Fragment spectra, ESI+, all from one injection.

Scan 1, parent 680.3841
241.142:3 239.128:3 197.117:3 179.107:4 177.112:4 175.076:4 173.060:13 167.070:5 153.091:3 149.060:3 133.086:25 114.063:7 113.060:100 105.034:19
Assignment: Ranked ion formulas (unconfirmed): C32H58NO14+ 0.27. Retention time: 15.5 min.

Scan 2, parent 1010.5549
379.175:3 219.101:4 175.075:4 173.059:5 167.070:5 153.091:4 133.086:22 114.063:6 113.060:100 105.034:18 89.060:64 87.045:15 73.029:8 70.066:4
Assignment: By mass alone: 89.060 C4H9O2+, 87.045 C4H7O2+, 73.029 C3H5O2+. Retention time: 15.5 min.

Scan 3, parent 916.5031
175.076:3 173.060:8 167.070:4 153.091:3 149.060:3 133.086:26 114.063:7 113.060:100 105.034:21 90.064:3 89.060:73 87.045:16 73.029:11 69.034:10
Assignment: By mass alone: 89.060 C4H9O2+, 87.045 C4H7O2+, 73.029 C3H5O2+. Retention time: 15.6 min.

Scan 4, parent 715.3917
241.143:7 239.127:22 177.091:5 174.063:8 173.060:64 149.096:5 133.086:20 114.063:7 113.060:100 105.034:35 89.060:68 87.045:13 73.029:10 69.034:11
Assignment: Ranked ion formulas (unconfirmed): C36H59O14+ 0.30. By mass alone: 89.060 C4H9O2+, 87.045 C4H7O2+, 73.029 C3H5O2+. Retention time: 15.6 min.

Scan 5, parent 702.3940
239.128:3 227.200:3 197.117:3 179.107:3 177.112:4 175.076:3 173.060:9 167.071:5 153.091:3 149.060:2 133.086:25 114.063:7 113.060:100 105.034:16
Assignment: Ranked ion formulas (unconfirmed): C31H60NO16+ 0.32. Retention time: 15.5 min.

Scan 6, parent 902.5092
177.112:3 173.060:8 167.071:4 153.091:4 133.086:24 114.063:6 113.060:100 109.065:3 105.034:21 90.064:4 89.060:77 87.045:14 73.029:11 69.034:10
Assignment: By mass alone: 89.060 C4H9O2+, 87.045 C4H7O2+, 73.029 C3H5O2+. Retention time: 15.6 min.

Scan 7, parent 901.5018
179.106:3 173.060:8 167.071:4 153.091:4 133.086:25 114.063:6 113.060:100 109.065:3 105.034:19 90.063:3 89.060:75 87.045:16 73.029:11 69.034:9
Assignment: By mass alone: 89.060 C4H9O2+, 87.045 C4H7O2+, 73.029 C3H5O2+. Retention time: 15.6 min.

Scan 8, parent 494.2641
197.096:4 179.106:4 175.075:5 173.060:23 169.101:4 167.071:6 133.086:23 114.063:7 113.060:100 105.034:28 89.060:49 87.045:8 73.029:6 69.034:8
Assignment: By mass alone: 89.060 C4H9O2+, 87.045 C4H7O2+, 73.029 C3H5O2+. Retention time: 15.6 min.

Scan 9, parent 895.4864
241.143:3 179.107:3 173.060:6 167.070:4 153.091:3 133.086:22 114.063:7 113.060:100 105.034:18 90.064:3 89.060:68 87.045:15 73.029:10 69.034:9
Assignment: By mass alone: 89.060 C4H9O2+, 87.045 C4H7O2+, 73.029 C3H5O2+. Retention time: 15.6 min.

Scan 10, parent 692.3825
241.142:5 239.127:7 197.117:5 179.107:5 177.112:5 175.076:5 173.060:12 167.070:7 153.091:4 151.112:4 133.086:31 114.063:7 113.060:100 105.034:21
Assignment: Ranked ion formulas (unconfirmed): C33H58NO14+ 0.22; C40H54NO9+ 0.14. Retention time: 15.6 min.

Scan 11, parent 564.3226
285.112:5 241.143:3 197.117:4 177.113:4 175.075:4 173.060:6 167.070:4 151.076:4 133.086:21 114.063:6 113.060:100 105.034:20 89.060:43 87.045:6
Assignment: Tentative composition C23H50NO14+. This spectrum alone may not be enough to confirm it. Retention time: 15.6 min.
Annotated peaks: 87.045: C4H7O2+ | 89.060: C4H9O2+ | 105.034: C7H5O+ | 113.060: C6H9O2+ | 197.117: C11H17O3+ | 285.112: C17H17O4+

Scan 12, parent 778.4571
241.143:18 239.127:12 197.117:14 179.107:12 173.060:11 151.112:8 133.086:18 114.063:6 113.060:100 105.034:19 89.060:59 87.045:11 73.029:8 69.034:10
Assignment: By mass alone: 89.060 C4H9O2+, 87.045 C4H7O2+, 73.029 C3H5O2+. Retention time: 15.6 min.

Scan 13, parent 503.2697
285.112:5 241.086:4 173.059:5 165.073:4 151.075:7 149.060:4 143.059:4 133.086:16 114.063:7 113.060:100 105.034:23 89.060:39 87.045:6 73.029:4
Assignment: By mass alone: 89.060 C4H9O2+, 87.045 C4H7O2+. Retention time: 15.6 min.

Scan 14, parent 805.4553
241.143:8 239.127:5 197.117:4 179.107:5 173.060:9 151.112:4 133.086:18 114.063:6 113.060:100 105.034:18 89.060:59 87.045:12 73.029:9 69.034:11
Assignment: By mass alone: 89.060 C4H9O2+, 87.045 C4H7O2+, 73.029 C3H5O2+. Retention time: 15.6 min.

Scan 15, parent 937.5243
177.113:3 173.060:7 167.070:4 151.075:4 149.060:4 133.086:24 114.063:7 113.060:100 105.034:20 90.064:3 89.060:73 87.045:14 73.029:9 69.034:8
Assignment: By mass alone: 89.060 C4H9O2+, 87.045 C4H7O2+, 73.029 C3H5O2+. Retention time: 15.5 min.

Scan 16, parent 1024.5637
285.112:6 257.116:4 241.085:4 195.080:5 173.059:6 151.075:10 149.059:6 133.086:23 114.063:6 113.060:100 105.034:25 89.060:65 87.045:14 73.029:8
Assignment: By mass alone: 89.060 C4H9O2+, 87.045 C4H7O2+, 73.029 C3H5O2+. Retention time: 15.5 min.

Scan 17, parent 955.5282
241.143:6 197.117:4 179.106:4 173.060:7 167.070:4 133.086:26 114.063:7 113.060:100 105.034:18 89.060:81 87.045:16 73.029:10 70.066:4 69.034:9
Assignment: By mass alone: 89.060 C4H9O2+, 87.045 C4H7O2+, 73.029 C3H5O2+. Retention time: 15.5 min.

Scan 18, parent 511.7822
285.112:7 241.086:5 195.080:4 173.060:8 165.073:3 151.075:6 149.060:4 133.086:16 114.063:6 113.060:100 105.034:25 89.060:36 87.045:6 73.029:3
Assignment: By mass alone: 89.060 C4H9O2+, 87.045 C4H7O2+. Retention time: 15.6 min.

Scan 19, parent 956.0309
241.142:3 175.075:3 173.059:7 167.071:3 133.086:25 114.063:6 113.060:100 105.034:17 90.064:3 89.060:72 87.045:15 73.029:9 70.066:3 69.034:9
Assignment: By mass alone: 89.060 C4H9O2+, 87.045 C4H7O2+, 73.029 C3H5O2+. Retention time: 15.5 min.

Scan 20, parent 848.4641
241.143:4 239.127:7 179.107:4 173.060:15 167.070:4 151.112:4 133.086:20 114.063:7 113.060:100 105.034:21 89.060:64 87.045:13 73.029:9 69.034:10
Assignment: Tentative composition C41H70NO17+. Retention time: 15.5 min.
Annotated peaks: 69.034: C4H5O+ | 73.029: C3H5O2+ | 87.045: C4H7O2+ | 89.060: C4H9O2+ | 105.034: C7H5O+ | 113.060: C6H9O2+ | 179.107: C11H15O2+ | 239.127: C13H19O4+ | 241.143: C13H21O4+

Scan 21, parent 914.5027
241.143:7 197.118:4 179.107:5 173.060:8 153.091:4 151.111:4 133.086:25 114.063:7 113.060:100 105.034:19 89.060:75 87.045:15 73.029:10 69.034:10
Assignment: By mass alone: 89.060 C4H9O2+, 87.045 C4H7O2+, 73.029 C3H5O2+. Retention time: 15.5 min.

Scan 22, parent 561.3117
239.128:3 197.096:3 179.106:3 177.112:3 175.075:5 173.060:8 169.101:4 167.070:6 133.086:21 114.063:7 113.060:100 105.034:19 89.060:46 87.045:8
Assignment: Ranked ion formulas (unconfirmed): C24H49O14+ 0.52. The first would be C24H48O14 as [M+H]+. Under C24H49O14+: assigned ions: 175.075 C11H11O2+, 169.101 C13H13+, 167.070 C9H11O3+, 113.060 C6H9O2+, 105.034 C7H5O+, 89.060 C4H9O2+, 87.045 C4H7O2+. Retention time: 15.6 min.

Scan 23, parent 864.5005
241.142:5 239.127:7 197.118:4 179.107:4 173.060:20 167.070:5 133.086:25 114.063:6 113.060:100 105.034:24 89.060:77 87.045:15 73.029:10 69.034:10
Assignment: By mass alone: 89.060 C4H9O2+, 87.045 C4H7O2+, 73.029 C3H5O2+. Retention time: 15.5 min.

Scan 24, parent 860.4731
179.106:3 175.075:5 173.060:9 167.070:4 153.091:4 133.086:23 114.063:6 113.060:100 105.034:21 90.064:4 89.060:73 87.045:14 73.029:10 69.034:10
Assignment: By mass alone: 89.060 C4H9O2+, 87.045 C4H7O2+, 73.029 C3H5O2+. Retention time: 15.6 min.

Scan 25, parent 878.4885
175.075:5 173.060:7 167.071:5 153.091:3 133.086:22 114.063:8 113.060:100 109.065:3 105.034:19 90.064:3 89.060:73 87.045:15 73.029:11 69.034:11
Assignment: By mass alone: 89.060 C4H9O2+, 87.045 C4H7O2+, 73.029 C3H5O2+. Retention time: 15.6 min.

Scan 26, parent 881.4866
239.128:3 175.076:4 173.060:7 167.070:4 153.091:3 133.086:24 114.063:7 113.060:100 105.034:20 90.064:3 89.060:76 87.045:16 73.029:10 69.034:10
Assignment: By mass alone: 89.060 C4H9O2+, 87.045 C4H7O2+, 73.029 C3H5O2+. Retention time: 15.7 min.

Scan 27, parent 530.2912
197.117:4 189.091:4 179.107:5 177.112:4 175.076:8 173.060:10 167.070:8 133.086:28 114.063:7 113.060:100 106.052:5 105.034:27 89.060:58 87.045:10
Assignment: By mass alone: 89.060 C4H9O2+, 87.045 C4H7O2+. Retention time: 15.5 min.

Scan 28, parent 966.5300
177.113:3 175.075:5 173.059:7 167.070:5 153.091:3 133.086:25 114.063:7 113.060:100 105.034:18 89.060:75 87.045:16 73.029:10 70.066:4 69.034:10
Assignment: By mass alone: 89.060 C4H9O2+, 87.045 C4H7O2+, 73.029 C3H5O2+. Retention time: 15.6 min.

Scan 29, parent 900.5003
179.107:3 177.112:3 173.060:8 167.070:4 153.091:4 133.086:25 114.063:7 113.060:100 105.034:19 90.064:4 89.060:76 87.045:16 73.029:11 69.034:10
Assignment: By mass alone: 89.060 C4H9O2+, 87.045 C4H7O2+, 73.029 C3H5O2+. Retention time: 15.6 min.

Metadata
Sample origin: Theonella swinhoei
Acquired on: Q Exactive
Strain: yellow chemotype
Study: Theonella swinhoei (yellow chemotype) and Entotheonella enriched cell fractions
